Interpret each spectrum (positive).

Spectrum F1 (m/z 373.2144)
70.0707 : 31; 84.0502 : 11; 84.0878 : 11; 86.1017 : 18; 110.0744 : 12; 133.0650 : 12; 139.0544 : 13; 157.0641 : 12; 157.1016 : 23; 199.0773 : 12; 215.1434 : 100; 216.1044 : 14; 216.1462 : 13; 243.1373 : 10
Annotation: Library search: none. Formula: undetermined. Retention 2.6 min.

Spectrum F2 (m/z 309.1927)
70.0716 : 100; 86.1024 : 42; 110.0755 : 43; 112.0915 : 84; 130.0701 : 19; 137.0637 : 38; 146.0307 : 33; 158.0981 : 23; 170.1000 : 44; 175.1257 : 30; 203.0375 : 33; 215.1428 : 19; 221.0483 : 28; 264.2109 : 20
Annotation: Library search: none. Formula: undetermined. Fragments with one fitting formula: 158.0981 C11H12N+. Retention 3.1 min.

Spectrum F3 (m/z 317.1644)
86.1006 : 5; 110.0754 : 7; 120.0860 : 7; 159.0970 : 9; 245.1395 : 100 C13H17N4O+ (loss of C3H4O2); 246.1439 : 10; 287.0469 : 4; 317.1608 : 80 precursor
Annotation: Tentative composition C16H21N4O3+. Another ion of the same compound would help confirm this. Retention 3.6 min.

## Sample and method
Organism or sample type: Mus musculus
MS platform: impact
Material: feces
Health: healthy
Method: LC-MS C18 positive ESI, maXis Impact
Infection phase: post
Treatment: uninfected control
Extract: 50% methanol
Time: day 21 post-infection
Latitude and longitude as deposited: 32.84 N, 117.26 W
Accession: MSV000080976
